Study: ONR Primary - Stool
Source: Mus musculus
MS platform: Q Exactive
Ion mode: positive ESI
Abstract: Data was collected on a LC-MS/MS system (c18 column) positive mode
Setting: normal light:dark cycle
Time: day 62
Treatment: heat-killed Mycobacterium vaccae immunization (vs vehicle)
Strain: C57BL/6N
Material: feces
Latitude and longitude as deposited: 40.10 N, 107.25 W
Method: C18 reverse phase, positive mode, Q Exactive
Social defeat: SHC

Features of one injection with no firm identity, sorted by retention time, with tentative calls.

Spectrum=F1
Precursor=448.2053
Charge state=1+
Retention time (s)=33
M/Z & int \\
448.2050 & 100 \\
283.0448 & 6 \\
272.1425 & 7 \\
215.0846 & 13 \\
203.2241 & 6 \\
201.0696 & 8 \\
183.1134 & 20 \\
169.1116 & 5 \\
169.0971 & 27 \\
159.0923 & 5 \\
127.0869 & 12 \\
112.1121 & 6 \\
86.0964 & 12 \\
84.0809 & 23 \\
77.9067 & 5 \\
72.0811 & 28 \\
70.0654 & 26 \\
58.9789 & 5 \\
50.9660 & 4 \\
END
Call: Ranked ion formulas (unconfirmed): C26H30N3O2S+, score 0.33. Low-mass fragments fit 169.0971 C8H13N2O2+, 159.0923 C10H11N2+, 127.0869 C6H11N2O+, 112.1121 C7H14N+, 86.0964 C5H12N+, 84.0809 C5H10N+, 72.0811 C4H10N+, 70.0654 C4H8N+. Commonly read as 159.0923 (tryptophan immonium), 86.0964 (leucine or isoleucine immonium), 84.0809 (lysine or pipecolate immonium), though other structures fit.

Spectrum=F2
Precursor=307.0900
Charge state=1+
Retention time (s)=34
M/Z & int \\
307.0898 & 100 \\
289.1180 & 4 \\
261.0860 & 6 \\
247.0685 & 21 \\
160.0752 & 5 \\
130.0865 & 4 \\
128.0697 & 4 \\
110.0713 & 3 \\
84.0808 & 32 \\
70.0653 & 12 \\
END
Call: Ion formula probably C12H16N2NaO6+. A better scan would help confirm this.

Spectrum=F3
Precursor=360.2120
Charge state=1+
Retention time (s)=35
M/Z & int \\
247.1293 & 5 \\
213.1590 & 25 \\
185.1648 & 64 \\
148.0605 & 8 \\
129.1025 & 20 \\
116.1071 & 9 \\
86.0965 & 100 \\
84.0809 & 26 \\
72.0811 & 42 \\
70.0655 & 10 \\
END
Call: Assigned ions: 185.1648 C10H21N2O+, 86.0965 C5H12N+, 72.0811 C4H10N+. Tentatively Leu-Val-Glu, CC(C)CC(N)C(=O)NC(C(=O)NC(CCC(=O)O)C(=O)O)C(C)C or a related isomer (C16H29N3O6, [M+H]+). Class: Polypeptides.
Ranked candidates for C16H29N3O6 [M+H]+: 6% Val-Ile-Glu, CCC(C)C(NC(=O)C(N)C(C)C)C(=O)NC(CCC(=O)O)C(=O)O | 4% Leu-Val-Glu, CC(C)CC(N)C(=O)NC(C(=O)NC(CCC(=O)O)C(=O)O)C(C)C | 4% Ile-Val-Glu, CCC(C)C(N)C(=O)NC(C(=O)NC(CCC(=O)O)C(=O)O)C(C)C | 86% something else

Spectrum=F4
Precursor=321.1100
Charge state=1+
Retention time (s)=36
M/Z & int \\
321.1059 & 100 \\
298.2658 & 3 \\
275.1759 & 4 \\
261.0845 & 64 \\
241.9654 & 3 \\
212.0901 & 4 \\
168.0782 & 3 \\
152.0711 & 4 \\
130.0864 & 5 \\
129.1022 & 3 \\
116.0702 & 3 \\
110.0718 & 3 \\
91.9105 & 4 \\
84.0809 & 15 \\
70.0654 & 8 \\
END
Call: Low-mass fragments fit 152.0711 C8H10NO2+, 130.0864 C6H12NO2+, 129.1022 C6H13N2O+, 84.0809 C5H10N+, 70.0654 C4H8N+. Commonly read as 84.0809 (lysine or pipecolate immonium), though other structures fit.

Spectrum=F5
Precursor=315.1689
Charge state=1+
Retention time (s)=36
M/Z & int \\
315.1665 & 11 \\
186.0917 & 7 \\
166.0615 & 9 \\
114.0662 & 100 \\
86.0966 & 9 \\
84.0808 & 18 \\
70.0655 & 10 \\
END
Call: Low-mass fragments fit 114.0662 C4H8N3O+, 86.0966 C5H12N+, 84.0808 C5H10N+, 70.0655 C4H8N+. Commonly read as 84.0808 (lysine or pipecolate immonium), though other structures fit.

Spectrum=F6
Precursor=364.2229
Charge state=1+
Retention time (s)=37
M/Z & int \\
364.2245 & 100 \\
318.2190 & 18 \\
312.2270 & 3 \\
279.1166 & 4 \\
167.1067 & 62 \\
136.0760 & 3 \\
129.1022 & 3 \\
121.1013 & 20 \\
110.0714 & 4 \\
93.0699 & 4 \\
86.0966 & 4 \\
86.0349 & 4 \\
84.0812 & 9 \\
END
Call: Ion formula probably C19H30N3O4+. A better scan would help confirm this.

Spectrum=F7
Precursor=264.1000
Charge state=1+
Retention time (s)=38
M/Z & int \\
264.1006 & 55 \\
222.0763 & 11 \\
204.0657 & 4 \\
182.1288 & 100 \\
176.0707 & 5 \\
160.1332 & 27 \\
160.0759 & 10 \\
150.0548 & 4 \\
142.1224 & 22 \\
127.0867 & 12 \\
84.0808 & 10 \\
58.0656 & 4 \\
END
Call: Low-mass fragments fit 160.1332 C8H18NO2+, 127.0867 C6H11N2O+, 84.0808 C5H10N+.

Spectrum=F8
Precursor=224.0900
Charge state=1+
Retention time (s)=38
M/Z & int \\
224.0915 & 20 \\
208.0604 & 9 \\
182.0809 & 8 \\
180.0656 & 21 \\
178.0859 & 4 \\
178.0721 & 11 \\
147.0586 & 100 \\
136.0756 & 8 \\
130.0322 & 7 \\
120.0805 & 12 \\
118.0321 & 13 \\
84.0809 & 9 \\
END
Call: Ion formula probably C9H15NNaO4+. Another ion of the same compound would help confirm this. Much of the strong signal is not assigned to this ion.

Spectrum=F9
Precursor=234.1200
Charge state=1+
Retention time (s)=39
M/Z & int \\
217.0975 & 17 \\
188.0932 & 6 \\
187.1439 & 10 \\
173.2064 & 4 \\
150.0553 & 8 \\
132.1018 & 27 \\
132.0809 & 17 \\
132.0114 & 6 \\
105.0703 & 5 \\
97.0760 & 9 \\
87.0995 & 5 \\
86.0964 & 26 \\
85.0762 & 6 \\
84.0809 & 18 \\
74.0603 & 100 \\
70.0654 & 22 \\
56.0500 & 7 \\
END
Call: Low-mass fragments fit 132.1018 C6H14NO2+, 97.0760 C5H9N2+, 86.0964 C5H12N+, 85.0762 C4H9N2+, 84.0809 C5H10N+, 74.0603 C3H8NO+, 70.0654 C4H8N+, 56.0500 C3H6N+. Commonly read as 86.0964 (leucine or isoleucine immonium), 84.0809 (lysine or pipecolate immonium), 70.0654 (proline immonium), though other structures fit.

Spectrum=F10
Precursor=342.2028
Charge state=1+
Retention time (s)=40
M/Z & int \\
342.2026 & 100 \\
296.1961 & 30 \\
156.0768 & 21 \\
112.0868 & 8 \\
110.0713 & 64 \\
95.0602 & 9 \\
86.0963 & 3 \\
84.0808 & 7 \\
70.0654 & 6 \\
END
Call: Fragments: 296.1961 C15H26N3O3+, 156.0768 C6H10N3O2+, 110.0713 C5H8N3+, 95.0602 C5H7N2+. C16H28N3O5+; most likely C16H27N3O5 as [M+H]+. No structure assigned. Class: Carboxylic acids and derivatives.
Ranked candidates for C16H27N3O5 [M+H]+: 16% O=C(CC(O)CCCCCCCO)NC(Cc1cnc[nH]1)C(=O)O (in silico) | 84% something else

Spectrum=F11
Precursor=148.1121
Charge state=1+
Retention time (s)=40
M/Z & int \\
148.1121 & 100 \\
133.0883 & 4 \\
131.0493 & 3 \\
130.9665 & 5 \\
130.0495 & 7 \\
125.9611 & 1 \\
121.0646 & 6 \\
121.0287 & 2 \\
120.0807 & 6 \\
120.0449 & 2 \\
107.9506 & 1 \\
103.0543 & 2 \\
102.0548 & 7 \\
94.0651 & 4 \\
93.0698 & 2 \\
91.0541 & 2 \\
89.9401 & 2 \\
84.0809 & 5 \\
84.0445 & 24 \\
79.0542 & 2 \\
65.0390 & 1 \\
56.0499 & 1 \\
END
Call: Ion formula probably C10H14N+.

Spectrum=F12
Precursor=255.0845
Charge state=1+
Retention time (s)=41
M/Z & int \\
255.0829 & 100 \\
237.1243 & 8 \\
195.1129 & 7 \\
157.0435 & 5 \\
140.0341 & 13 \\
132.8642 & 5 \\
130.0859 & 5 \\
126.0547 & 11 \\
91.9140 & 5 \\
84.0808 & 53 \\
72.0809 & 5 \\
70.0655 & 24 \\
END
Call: Ranked ion formulas (unconfirmed): C6H16N4O5P+, score 0.13. Low-mass fragments fit 84.0808 C5H10N+, 72.0809 C4H10N+, 70.0655 C4H8N+. Commonly read as 84.0808 (lysine or pipecolate immonium), 70.0655 (proline immonium), though other structures fit.

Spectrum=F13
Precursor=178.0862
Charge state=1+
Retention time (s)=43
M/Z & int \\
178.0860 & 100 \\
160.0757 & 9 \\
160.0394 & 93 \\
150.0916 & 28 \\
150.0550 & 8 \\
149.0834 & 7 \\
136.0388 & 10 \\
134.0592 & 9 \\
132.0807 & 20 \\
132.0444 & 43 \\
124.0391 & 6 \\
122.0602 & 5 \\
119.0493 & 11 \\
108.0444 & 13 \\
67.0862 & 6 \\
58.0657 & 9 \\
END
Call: Ion formula C10H12NO2+; adduct and structure open.

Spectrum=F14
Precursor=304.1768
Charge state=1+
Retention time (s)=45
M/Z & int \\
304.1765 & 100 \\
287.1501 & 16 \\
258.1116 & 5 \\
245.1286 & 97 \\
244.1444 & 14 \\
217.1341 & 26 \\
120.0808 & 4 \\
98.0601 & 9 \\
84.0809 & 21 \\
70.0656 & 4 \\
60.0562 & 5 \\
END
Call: [M+H]+ of C15H21N5O2; probably N=C(N)NCCCC1NC(=O)C(Cc2ccccc2)NC1=O or a near isomer. Class: Carboxylic acids and derivatives.
Ranked candidates for C15H21N5O2 [M+H]+: 73% N=C(N)NCCCC1NC(=O)C(Cc2ccccc2)NC1=O | 27% something else

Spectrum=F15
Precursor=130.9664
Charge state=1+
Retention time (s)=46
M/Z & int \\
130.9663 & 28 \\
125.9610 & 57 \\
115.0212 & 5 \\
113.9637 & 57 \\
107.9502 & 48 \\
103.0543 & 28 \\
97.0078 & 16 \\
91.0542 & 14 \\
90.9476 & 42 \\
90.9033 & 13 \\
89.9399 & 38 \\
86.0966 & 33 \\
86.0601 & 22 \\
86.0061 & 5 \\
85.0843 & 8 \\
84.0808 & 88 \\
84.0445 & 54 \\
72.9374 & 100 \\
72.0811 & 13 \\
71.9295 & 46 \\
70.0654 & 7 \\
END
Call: Reads as inorganic or metal-containing ion.

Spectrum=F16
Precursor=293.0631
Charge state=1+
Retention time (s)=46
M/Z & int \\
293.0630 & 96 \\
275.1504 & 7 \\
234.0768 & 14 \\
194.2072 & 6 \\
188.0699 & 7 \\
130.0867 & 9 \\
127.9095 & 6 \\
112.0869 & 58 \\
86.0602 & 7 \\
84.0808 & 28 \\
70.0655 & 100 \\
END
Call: Low-mass fragments fit 130.0867 C6H12NO2+, 112.0869 C5H10N3+, 86.0602 C4H8NO+, 84.0808 C5H10N+, 70.0655 C4H8N+. Commonly read as 84.0808 (lysine or pipecolate immonium), 70.0655 (proline immonium), though other structures fit.

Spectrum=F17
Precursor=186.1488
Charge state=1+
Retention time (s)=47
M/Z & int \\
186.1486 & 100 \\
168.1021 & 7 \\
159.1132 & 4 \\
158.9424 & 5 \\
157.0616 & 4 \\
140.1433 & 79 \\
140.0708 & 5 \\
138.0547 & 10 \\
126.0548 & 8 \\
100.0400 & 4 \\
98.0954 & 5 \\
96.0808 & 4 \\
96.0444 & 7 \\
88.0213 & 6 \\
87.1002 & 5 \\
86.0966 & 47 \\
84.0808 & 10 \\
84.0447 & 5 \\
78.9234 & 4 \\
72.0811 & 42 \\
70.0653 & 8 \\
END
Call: Fragments: 140.1433 C9H18N+, 86.0966 C5H12N+, 84.0808 C5H10N+, 72.0811 C4H10N+. C10H20NO2+; most likely C10H19NO2 as [M+H]+. No structure assigned. Class: Carboxylic acids and derivatives.

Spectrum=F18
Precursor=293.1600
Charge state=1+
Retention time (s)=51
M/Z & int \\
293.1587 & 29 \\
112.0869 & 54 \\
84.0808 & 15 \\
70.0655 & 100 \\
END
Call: Ion formula probably C14H21N4O3+.

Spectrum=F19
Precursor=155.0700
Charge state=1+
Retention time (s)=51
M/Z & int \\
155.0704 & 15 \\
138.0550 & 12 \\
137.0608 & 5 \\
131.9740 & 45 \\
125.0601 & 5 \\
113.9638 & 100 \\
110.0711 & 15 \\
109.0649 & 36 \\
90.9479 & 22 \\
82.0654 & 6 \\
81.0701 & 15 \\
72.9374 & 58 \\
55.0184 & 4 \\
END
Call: Peaks explained: 125.0601 C7H9O2+, 109.0649 C7H9O+, 81.0701 C6H9+, 55.0184 C3H3O+. Ion formula C8H11O3+; adduct and structure open. Much of the strong signal is not assigned to this ion.

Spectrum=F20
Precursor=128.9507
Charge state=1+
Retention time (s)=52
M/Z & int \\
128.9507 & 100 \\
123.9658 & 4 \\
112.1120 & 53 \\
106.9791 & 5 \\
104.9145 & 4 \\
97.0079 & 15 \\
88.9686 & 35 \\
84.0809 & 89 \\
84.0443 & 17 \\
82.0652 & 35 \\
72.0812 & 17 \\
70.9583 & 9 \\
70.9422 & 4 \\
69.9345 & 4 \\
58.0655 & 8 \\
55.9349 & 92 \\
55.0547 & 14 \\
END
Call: Not annotated.

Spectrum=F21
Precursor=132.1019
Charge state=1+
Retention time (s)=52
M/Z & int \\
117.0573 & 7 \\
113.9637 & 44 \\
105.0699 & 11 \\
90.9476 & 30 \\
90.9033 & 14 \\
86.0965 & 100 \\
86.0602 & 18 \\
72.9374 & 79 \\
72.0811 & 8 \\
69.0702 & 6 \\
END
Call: Ion formula C6H14NO2+; adduct and structure open. A better scan would help confirm this.

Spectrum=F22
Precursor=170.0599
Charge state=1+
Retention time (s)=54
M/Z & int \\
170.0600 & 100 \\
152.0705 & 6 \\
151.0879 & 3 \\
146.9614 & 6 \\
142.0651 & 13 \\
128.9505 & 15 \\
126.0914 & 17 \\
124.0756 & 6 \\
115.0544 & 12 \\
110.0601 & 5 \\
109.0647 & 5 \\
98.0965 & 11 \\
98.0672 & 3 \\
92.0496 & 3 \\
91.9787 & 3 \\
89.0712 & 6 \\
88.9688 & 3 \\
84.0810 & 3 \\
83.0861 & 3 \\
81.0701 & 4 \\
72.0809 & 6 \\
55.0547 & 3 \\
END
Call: Ion formula C11H8NO+; adduct and structure open. May be an in-source fragment.
